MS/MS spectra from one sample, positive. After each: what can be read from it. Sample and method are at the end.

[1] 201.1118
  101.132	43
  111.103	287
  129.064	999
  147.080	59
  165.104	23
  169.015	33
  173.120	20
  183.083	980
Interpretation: Tentative composition C10H17O4+. This scan alone may not settle the call. Much of the strong signal is not assigned to this ion. It comes off at 6.7 min.

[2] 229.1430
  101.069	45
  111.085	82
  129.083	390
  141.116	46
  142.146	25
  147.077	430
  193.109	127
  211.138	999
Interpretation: Tentative composition C12H21O4+. This scan alone may not settle the call. Much of the strong signal is not assigned to this ion. It comes off at 6.6 min.

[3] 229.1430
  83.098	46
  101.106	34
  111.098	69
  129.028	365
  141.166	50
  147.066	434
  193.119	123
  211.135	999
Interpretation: Tentative composition C12H21O4+. This scan alone may not settle the call. (p = 0.80). It comes off at 6.7 min.
Assigned peaks: 147.066 C6H11O4+ (loss of C6H10); 211.135 C12H19O3+ (loss of H2O)

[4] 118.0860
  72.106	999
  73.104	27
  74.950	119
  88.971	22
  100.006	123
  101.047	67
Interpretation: Tentative composition C5H12NO2+. Much of the strong signal is not assigned to this ion. It comes off at 6.7 min.

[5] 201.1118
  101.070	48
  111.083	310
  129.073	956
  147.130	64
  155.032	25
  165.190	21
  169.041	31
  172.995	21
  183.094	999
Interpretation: Tentative composition C10H17O4+. This scan alone may not settle the call. Much of the strong signal is not assigned to this ion. It comes off at 6.6 min.

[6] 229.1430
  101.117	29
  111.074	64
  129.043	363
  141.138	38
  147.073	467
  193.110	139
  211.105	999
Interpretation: Tentative composition C12H21O4+. This scan alone may not settle the call. Much of the strong signal is not assigned to this ion. It comes off at 6.7 min.

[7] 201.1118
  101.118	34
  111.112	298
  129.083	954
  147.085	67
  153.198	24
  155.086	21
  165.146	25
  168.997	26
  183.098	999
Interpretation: Tentative composition C10H17O4+. This scan alone may not settle the call. Much of the strong signal is not assigned to this ion. It comes off at 6.6 min.

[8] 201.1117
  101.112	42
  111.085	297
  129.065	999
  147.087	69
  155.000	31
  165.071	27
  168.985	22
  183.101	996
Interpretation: Tentative composition C10H17O4+. This scan alone may not settle the call. Much of the strong signal is not assigned to this ion. It comes off at 6.7 min.

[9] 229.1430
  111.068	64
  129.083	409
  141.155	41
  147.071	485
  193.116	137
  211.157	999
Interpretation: Tentative composition C12H21O4+. This scan alone may not settle the call. Much of the strong signal is not assigned to this ion. It comes off at 6.6 min.

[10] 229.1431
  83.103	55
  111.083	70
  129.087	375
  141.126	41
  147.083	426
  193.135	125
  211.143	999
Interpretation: Ion C12H21O4+, likely [M+H]+ of C12H20O4; structure open. Much of the strong signal is not assigned to this ion. It comes off at 6.7 min.

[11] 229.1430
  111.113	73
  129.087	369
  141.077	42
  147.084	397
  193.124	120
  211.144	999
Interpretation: Tentative composition C12H21O4+. This scan alone may not settle the call. Much of the strong signal is not assigned to this ion. It comes off at 6.6 min.

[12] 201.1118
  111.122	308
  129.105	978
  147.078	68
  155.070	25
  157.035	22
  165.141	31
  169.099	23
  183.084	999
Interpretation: Tentative composition C10H17O4+. This scan alone may not settle the call. Much of the strong signal is not assigned to this ion. It comes off at 6.7 min.

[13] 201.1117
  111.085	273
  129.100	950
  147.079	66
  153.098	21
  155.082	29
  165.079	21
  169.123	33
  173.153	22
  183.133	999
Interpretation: Tentative composition C10H17O4+. This scan alone may not settle the call. Much of the strong signal is not assigned to this ion. It comes off at 6.6 min.

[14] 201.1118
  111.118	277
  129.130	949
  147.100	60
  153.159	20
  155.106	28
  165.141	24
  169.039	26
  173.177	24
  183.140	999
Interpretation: Tentative composition C10H17O4+. This scan alone may not settle the call. Much of the strong signal is not assigned to this ion. It comes off at 6.6 min.

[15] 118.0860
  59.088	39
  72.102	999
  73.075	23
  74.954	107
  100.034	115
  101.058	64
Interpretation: Tentative composition C5H12NO2+. Much of the strong signal is not assigned to this ion. It comes off at 6.6 min.

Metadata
Organism: Homo sapiens
MS platform: LTQ Orbitrap Velos (Thermo Scientific)
Preparation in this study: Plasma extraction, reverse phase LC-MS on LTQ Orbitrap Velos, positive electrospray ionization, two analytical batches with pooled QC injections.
Material: maternal plasma
Title: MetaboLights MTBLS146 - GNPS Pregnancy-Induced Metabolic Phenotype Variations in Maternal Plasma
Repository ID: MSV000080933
